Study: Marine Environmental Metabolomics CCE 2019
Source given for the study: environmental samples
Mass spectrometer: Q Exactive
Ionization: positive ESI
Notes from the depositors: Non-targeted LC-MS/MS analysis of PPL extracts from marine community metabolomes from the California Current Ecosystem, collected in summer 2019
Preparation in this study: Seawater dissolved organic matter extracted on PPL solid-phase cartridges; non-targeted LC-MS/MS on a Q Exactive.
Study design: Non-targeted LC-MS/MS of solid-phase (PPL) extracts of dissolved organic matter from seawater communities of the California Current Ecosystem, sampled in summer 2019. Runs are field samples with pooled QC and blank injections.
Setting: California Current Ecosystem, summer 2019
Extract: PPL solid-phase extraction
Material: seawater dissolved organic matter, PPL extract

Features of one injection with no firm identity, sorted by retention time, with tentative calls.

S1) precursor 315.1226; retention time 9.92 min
- s [above 33% of base peak]: 149.060 [C9H9O2+]
- m [8-33%]: 105.034 [C7H5O+]
- w [below 8%]: 297.185	269.190	95.050	95.086	157.101	171.117	107.086	145.101	133.101	297.149	119.086	255.175	209.133	121.102	255.138	159.117	81.071	187.112	149.095	93.071
Assignment: [M+H]+ of C18H18O5; probably Diethylene glycol dibenzoate, O=C(OCCOCCOC(=O)c1ccccc1)c1ccccc1 or a near isomer.
Candidates for C18H18O5 [M+H]+, with the chance of each: Diethylene glycol dibenzoate, O=C(OCCOCCOC(=O)c1ccccc1)c1ccccc1, p=0.30; something else, p=0.70

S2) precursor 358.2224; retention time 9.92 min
- s [above 33% of base peak]: 253.107	273.185	291.195	285.133
- m [8-33%]: 165.091 [C10H13O2+]	121.101 [C9H13+]	263.201 [C17H27O2+ (CH5NO4 lost)]	135.117 [C10H15+]	95.086 [C7H11+]	81.071 [C6H9+]	119.086 [C9H11+]	107.086 [C8H11+]	109.102 [C8H13+]	145.101	93.071 [C7H9+]	209.154 [C13H21O2+]	133.101 [C10H13+]	147.117 [C11H15+]	341.174	175.112 [C12H15O+]	171.117 [C13H15+]	295.169
Assignment: Likely formula C18H28O6 ([M+NH4]+, ion C18H32NO6+). This scan alone may not settle the call.

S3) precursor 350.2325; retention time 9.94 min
- s [above 33% of base peak]: 276.062	315.195	287.200	333.206 [C20H29O4+ (NH3 lost)]	318.072	262.123
- m [8-33%]: 109.102 [C8H13+]	133.101 [C10H13+]	107.086 [C8H11+]	81.070 [C6H9+]	269.190	171.117 [C13H15+]	275.058	179.107 [C11H15O2+]	119.086 [C9H11+]	145.101	93.070 [C7H9+]	121.101 [C9H13+]	231.138 [C15H19O2+]	333.169	297.185 [C20H25O2+ (2 H2O + NH3 lost)]	301.180
Assignment: Likely formula C20H28O4 ([M+NH4]+, ion C20H32NO4+).

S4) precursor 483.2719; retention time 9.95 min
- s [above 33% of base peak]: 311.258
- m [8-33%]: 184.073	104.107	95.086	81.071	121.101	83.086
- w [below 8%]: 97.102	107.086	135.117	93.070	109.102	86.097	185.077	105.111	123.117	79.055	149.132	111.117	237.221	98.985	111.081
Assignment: The ion is C22H44O9P+.

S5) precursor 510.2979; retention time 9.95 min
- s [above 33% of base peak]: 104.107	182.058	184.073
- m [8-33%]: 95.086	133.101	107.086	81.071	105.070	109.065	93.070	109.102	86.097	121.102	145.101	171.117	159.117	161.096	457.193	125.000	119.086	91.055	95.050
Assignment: Candidate ion formulas, none certain: C27H45NO6P+ (score 0.51, explains 96%). The first would be C27H44NO6P as [M+H]+. Under C27H45NO6P+: peaks explained: 184.073 C5H15NO4P+, 182.058 C5H13NO4P+, 171.117 C13H15+, 161.096 C11H13O+, 159.117 C12H15+, 133.101 C10H13+, 125.000 C2H6O4P+, 121.102 C9H13+, 119.086 C9H11+, 109.102 C8H13+, 109.065 C7H9O+, 107.086 C8H11+, 105.070 C8H9+, 104.107 C5H14NO+, 95.086 C7H11+, 95.050 C6H7O+, 93.070 C7H9+, 91.055 C7H7+, 86.097 C5H12N+, 81.071 C6H9+. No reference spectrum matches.

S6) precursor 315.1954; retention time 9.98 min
- s [above 33% of base peak]: 315.196 [C20H27O3+ (precursor)]	297.184	133.101 [C10H13+]
- m [8-33%]: 149.060 [C9H9O2+]	255.174 [C18H23O+ (C2H4O2 lost)]	269.190 [C19H25O+ (CH2O2 lost)]	81.071 [C6H9+]	159.117 [C12H15+]	255.139 [C17H19O2+ (C3H8O lost)]	209.133 [C16H17+]	119.086 [C9H11+]	145.101	95.086 [C7H11+]	109.102 [C8H13+]	105.070 [C8H9+]	135.080 [C9H11O+]	213.127 [C15H17O+]	121.101 [C9H13+]	93.071 [C7H9+]	131.086 [C10H11+]	241.159 [C17H21O+ (C3H6O2 lost)]	157.101
Assignment: The ion is C20H27O3+.

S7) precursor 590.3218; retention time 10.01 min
- s [above 33% of base peak]: 104.107 [C5H14NO+]	531.248
- m [8-33%]: 86.097 [C5H12N+]	146.982 [C2H5NaO4P+]	97.065 [C6H9O+]
- w [below 8%]: 572.294	184.074	407.257	131.086 [C10H11+]	233.117	95.086	93.070	81.071	80.050	107.086	210.086	143.086	133.102	79.055	109.102	149.096	125.060
Assignment: Tentatively the lipid LPC 22:6 (C30H50NO7P, [M+Na]+).

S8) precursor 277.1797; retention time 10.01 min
- s [above 33% of base peak]: 165.055 [C9H9O3+]	89.060	147.044 [C9H7O2+]	221.117 [C13H17O3+ (C4H8 lost)]
- m [8-33%]: 151.097	203.107 [C13H15O2+ (C4H10O lost)]	133.086	85.102 [C6H13+]
- w [below 8%]: 259.169 [C17H23O2+ (H2O lost)]	137.060 [C8H9O2+]	277.180 [C17H25O3+ (precursor)]	107.071	161.096	119.050	119.086	217.158	121.101	231.175	175.112	245.153	171.117	81.071
Assignment: [M+H]+ of C17H24O3; a weak lead is 3,5-Di-tert-butyl-4-hydroxycinnamic acid, (E)-, CC(C)(C)c1cc(C=CC(=O)O)cc(C(C)(C)C)c1O or something close to it.
Candidates for C17H24O3 [M+H]+, with the chance of each: 3,5-Di-tert-butyl-4-hydroxycinnamic acid, (E)-, CC(C)(C)c1cc(C=CC(=O)O)cc(C(C)(C)C)c1O, p=0.17; something else, p=0.83

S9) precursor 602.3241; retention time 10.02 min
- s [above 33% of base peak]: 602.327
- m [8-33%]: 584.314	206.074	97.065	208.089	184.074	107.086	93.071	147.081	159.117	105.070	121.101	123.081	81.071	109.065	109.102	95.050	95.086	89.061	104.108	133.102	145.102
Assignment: Precursor loses H2O to 584.314. By mass alone: 159.117 C12H15+, 133.102 C10H13+, 123.081 C8H11O+, 121.101 C9H13+, 109.102 C8H13+, 109.065 C7H9O+, 107.086 C8H11+, 105.070 C8H9+, 104.108 C5H14NO+, 97.065 C6H9O+, 95.086 C7H11+, 95.050 C6H7O+, 93.071 C7H9+, 89.061 C4H9O2+, 81.071 C6H9+. Possible markers: 104.108 (choline), 89.061 (polyethylene glycol unit). No formula scored well. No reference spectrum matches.

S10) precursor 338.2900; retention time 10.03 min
- s [above 33% of base peak]: 89.060	237.112	133.086	195.123 [C8H19O5+]	321.263
- m [8-33%]: 209.117	293.175	85.102 [C6H13+]	181.050	177.112
- w [below 8%]: 303.195	321.206	153.054	155.107 [C9H15O2+]	321.168	275.201	91.055 [C7H7+]	151.097 [C6H15O4+]	289.179	119.086 [C9H11+]	107.071 [C4H11O3+]	173.133 [C13H17+]
Assignment: [M+NH4]+ of C17H36O5; a weak lead is 2-[2-[2-(2-nonoxyethoxy)ethoxy]ethoxy]ethanol, CCCCCCCCCOCCOCCOCCOCCO or something close to it. Likely class: Organooxygen compounds.
Candidates for C17H36O5 [M+NH4]+, with the chance of each: 2-[2-[2-(2-nonoxyethoxy)ethoxy]ethoxy]ethanol, CCCCCCCCCOCCOCCOCCOCCO, p=0.18; something else, p=0.82

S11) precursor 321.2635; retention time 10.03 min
- s [above 33% of base peak]: 219.138	191.143
- m [8-33%]: 89.060	97.029 [C5H5O2+]	303.197	173.133 [C13H17+]	289.181	95.086 [C7H11+]	119.086 [C9H11+]	121.101 [C9H13+]	133.101 [C10H13+]	107.086 [C8H11+]	109.101 [C8H13+]	145.101	135.080 [C9H11O+]	133.086	285.187	147.117 [C11H15+]	171.117	135.117 [C10H15+]	105.070 [C8H9+]	173.096
Assignment: Likely formula C17H36O5 ([M+H]+, ion C17H37O5+). Likely class: Organooxygen compounds. This scan alone may not settle the call.
Candidates for C17H36O5 [M+H]+, with the chance of each: 2-[2-[2-(2-nonoxyethoxy)ethoxy]ethoxy]ethanol, CCCCCCCCCOCCOCCOCCOCCO, p=0.24; something else, p=0.76

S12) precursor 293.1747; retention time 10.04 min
- s [above 33% of base peak]: 237.112	209.117 [C12H17O3+ (C5H8O lost)]	181.049 [C9H9O4+]
- m [8-33%]: 153.055 [C8H9O3+]	111.044 [C6H7O2+]	219.101 [C13H15O3+ (C4H10O lost)]	191.107 [C12H15O2+]
- w [below 8%]: 195.101 [C11H15O3+ (C6H10O lost)]	163.039 [C9H7O3+]	125.060	293.175 [C17H25O4+ (precursor)]	181.122	135.044	139.039	111.081	163.112	83.050	129.055	125.023	149.096	177.091	109.029
Assignment: Likely formula C17H24O4 ([M+H]+, ion C17H25O4+).

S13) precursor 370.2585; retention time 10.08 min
- s [above 33% of base peak]: 237.112	209.117 [C12H17O3+]	325.201 [C18H29O5+ (C2H7N lost)]	269.138 [C14H21O5+]
- m [8-33%]: 293.175 [C17H25O4+ (C3H11NO lost)]
- w [below 8%]: 95.086 [C7H11+]	109.102 [C8H13+]	153.055	119.086	107.086	111.044	81.071	251.126	191.107	121.102	352.235	161.096	219.102	181.050	123.081	137.096	83.050
Assignment: Ion formula probably C20H36NO5+.

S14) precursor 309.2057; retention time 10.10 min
- s [above 33% of base peak]: 291.195 [C18H27O3+ (H2O lost)]	253.143 [C14H21O4+ (C4H8 lost)]	309.206 [C18H29O4+ (precursor)]	235.133 [C14H19O3+ (C4H10O lost)]	221.117 [C13H17O3+ (C5H12O lost)]
- m [8-33%]: 161.096 [C11H13O+]	175.112 [C12H15O+]	193.122 [C12H17O2+]	133.101 [C10H13+]	179.107 [C11H15O2+]	137.060 [C8H9O2+]	207.138 [C13H19O2+]	203.107	119.086 [C9H11+]	169.086 [C9H13O3+]	217.122	165.055 [C9H9O3+]	147.117 [C11H15+]	115.039 [C5H7O3+]	157.101	199.148 [C15H19+]
- w [below 8%]: 235.167
Assignment: Likely formula C18H28O4 ([M+H]+, ion C18H29O4+).

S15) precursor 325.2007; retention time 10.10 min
- s [above 33% of base peak]: 209.117 [C12H17O3+]	237.112 [C13H17O4+ (C5H12O lost)]
- m [8-33%]: 269.138 [C14H21O5+ (C4H8 lost)]
- w [below 8%]: 293.175 [C17H25O4+ (CH4O lost)]	153.055 [C8H9O3+]	111.044 [C6H7O2+]	191.107 [C12H15O2+]	181.050 [C9H9O4+]	181.122	219.102	115.039	163.112	251.128	125.060	135.044	149.096	83.050	163.039
Assignment: Likely formula C18H28O5 ([M+H]+, ion C18H29O5+).

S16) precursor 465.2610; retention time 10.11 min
- s [above 33% of base peak]: 311.258 [C19H35O3+]	155.010 [C3H8O5P+]
- m [8-33%]: 95.086 [C7H11+]	81.071 [C6H9+]	447.253 [C22H40O7P+ (H2O lost)]	121.101 [C9H13+]	107.086 [C8H11+]	135.117 [C10H15+]	98.985 [H4O4P+]	109.102 [C8H13+]	429.226	119.086 [C9H11+]	83.086 [C6H11+]	133.102 [C10H13+]	109.065 [C7H9O+]	123.081 [C8H11O+]	123.117 [C9H15+]	93.070 [C7H9+]	183.118 [C14H15+]	97.102 [C7H13+]	145.101	157.102
Assignment: Ion formula probably C22H42O8P+. This scan alone may not settle the call.

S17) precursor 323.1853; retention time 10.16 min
- s [above 33% of base peak]: 291.160 [C17H23O4+ (CH4O lost)]	263.164 [C16H23O3+ (C2H4O2 lost)]
- m [8-33%]: 119.086 [C9H11+]	95.086 [C7H11+]	133.101 [C10H13+]	171.117 [C13H15+]	145.101	157.101	109.102 [C8H13+]	107.086 [C8H11+]	121.101 [C9H13+]	305.128	135.081 [C9H11O+]	207.100	291.196	81.071 [C6H9+]	227.143 [C16H19O+ (C2H8O4 lost)]	159.117 [C12H15+]	105.071 [C8H9+]	225.068	93.071 [C7H9+]	131.086 [C10H11+]
Assignment: Likely formula C18H26O5 ([M+H]+, ion C18H27O5+).

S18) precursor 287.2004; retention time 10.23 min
- s [above 33% of base peak]: 287.201 [C19H27O2+ (precursor)]	259.133	213.127 [C15H17O+ (C4H10O lost)]
- m [8-33%]: 269.190 [C19H25O+ (H2O lost)]	227.143 [C16H19O+ (C3H8O lost)]	171.117 [C13H15+]	185.132	269.154	133.101 [C10H13+]	231.101	121.102 [C9H13+]	165.091 [C10H13O2+]	157.101	95.086 [C7H11+]	209.133 [C16H17+ (C3H10O2 lost)]	119.086 [C9H11+]	85.065 [C5H9O+]	241.159 [C17H21O+ (C2H6O lost)]	199.148 [C15H19+ (C4H8O2 lost)]	159.117 [C12H15+]	107.086 [C8H11+]	81.070 [C6H9+]
Assignment: The ion is C19H27O2+.

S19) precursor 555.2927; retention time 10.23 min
- s [above 33% of base peak]: 155.010 [C3H8O5P+]	313.274 [C19H37O3+]
- m [8-33%]: 98.985 [H4O4P+]	95.086 [C7H11+]	109.102 [C8H13+]	81.071 [C6H9+]	83.086 [C6H11+]	85.102 [C6H13+]
- w [below 8%]: 317.063	109.029 [C6H5O2+]	97.102 [C7H13+]	239.238 [C16H31O+]	393.241 [C19H38O6P+]	95.050 [C6H7O+]	123.117	537.284	135.081	107.086	99.045	133.101	173.096	109.065
Assignment: Probably LPI 16:0, C25H49O12P, as [M+H-H2O]+.

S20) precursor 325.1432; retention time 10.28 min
- s [above 33% of base peak]: 209.117 [C12H17O3+]	223.075 [C15H11O2+]	237.111	233.060	179.086 [C14H11+]	251.107 [C17H15O2+ (C3H6O2 lost)]	251.070 [C16H11O3+ (C4H10O lost)]	167.085 [C13H11+]
- m [8-33%]: 95.086 [C7H11+]	195.080 [C14H11O+]	205.065 [C15H9O+]	279.174	307.142	325.144 [C20H21O4+ (precursor)]	107.086 [C8H11+]	149.096 [C10H13O+]	207.117 [C16H15+]	269.137	145.101	119.086 [C9H11+]	171.117 [C13H15+]	133.101 [C10H13+]
Assignment: Likely formula C20H20O4 ([M+H]+, ion C20H21O4+).

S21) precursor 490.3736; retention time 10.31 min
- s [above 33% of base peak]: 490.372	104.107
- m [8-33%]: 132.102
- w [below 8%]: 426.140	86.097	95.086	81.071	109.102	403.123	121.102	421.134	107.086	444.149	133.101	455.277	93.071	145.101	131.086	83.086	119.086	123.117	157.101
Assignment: By mass alone: 132.102 C6H14NO2+, 104.107 C5H14NO+. Possible markers: 104.107 (choline). Candidate ion formulas, none certain: C26H52NO7+ (score 0.76, explains 77%). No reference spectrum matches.

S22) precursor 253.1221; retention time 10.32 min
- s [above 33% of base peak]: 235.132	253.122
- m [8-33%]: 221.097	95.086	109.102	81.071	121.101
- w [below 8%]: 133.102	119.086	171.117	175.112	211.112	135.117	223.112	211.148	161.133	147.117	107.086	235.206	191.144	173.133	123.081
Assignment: The ion is C17H17O2+. This scan alone may not settle the call.
